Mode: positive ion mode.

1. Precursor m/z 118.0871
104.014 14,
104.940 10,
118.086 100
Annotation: Tentative composition C5H12NO2+. This scan alone may not settle the call. RT 9.5 min.

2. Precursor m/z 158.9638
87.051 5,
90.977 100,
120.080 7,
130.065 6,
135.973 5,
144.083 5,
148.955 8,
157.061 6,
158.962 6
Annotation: Reads as salt cluster ion (C2H2O4Na3+). This scan alone may not settle the call. RT 9.9 min.

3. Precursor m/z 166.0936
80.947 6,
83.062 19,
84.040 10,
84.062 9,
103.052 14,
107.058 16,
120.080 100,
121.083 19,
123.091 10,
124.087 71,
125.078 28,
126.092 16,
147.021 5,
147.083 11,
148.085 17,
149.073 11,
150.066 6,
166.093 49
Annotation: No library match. No formula scored well. RT 9.1 min.

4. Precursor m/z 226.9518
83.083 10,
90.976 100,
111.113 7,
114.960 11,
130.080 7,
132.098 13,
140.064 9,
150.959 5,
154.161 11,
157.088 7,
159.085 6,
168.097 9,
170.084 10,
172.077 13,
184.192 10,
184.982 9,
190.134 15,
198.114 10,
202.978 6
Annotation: Tentative composition C5H7O4S3+. This scan alone may not settle the call. Much of the strong signal is not assigned to this ion. RT 9.9 min.

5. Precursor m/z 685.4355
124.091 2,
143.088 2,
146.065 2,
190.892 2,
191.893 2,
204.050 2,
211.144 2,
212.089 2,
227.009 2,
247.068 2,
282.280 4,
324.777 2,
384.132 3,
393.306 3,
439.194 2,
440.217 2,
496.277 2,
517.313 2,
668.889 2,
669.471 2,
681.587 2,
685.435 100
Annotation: Tentative composition C42H63NaO4P+. This scan alone may not settle the call. RT 9.6 min.

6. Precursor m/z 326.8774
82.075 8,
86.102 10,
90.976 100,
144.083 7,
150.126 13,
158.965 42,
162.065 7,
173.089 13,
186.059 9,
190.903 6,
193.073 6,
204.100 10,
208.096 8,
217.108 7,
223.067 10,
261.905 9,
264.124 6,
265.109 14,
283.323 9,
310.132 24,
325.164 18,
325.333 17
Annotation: Reads as salt cluster ion (C2H4O4Cl2F3Na3K+). This scan alone may not settle the call. RT 9.9 min.

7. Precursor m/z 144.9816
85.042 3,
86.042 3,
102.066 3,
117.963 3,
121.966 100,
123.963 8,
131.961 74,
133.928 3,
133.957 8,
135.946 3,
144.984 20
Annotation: Reads as inorganic or metal-containing ion. RT 9.9 min.

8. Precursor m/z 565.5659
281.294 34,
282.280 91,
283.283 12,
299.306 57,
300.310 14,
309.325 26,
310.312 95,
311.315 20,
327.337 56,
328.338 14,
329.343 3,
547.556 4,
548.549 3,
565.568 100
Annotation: The ion is C36H73N2O2+. RT 9.5 min.

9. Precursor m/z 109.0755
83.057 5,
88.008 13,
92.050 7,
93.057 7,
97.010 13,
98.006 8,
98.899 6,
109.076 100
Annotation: Tentative composition C6H9N2+. This scan alone may not settle the call. RT 9.7 min.

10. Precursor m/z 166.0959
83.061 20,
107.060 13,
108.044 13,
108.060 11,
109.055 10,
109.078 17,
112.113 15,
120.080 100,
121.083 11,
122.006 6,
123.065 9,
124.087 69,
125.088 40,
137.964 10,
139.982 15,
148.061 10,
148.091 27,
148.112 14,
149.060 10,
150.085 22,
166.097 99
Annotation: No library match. No formula scored well. RT 9.7 min.

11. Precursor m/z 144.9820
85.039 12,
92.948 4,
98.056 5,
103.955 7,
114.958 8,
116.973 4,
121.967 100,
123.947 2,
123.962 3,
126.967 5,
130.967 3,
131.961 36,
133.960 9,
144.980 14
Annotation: Reads as inorganic or metal-containing ion. RT 9.3 min.

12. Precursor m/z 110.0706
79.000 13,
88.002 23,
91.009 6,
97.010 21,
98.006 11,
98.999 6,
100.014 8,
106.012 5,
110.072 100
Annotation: Likely formula C5H7N3 ([M+H]+, ion C5H8N3+). RT 9.7 min.

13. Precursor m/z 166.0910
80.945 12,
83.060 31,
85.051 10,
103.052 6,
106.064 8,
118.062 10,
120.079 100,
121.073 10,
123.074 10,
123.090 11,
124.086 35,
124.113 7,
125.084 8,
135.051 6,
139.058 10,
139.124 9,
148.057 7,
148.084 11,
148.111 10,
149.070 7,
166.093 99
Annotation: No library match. No formula scored well. RT 9.1 min.

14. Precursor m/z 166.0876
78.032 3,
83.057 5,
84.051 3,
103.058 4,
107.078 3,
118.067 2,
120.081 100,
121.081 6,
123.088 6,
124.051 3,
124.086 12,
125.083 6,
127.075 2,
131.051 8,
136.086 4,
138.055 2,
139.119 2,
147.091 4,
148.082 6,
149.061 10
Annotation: Tentative composition C9H12NO2+. This scan alone may not settle the call. RT 9.8 min.
Chance of each structure for C9H11NO2 [M+H]+: Phenylalanine, NC(Cc1ccccc1)C(=O)O, p=41% | other, p=59%

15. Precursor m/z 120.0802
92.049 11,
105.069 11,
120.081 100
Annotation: Tentative composition C8H10N+. This scan alone may not settle the call. RT 9.8 min.
Peak assignments: 92.049 C6H6N+ (C2H4 lost)

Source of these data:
Species named by the depositors: Homo sapiens
Acquired on: maXis
Preparation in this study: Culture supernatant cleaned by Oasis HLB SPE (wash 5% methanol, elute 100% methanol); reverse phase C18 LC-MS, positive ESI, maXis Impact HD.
This injection: setting: aerobic; material: culture supernatant; method: C18 reverse phase, positive ESI, maXis Impact HD; medium: reinforced clostridial medium; strain: Staphylococcus hominis SK119; extract: SPE, 100% methanol elution
Dataset: HMP cultures full set
Accession: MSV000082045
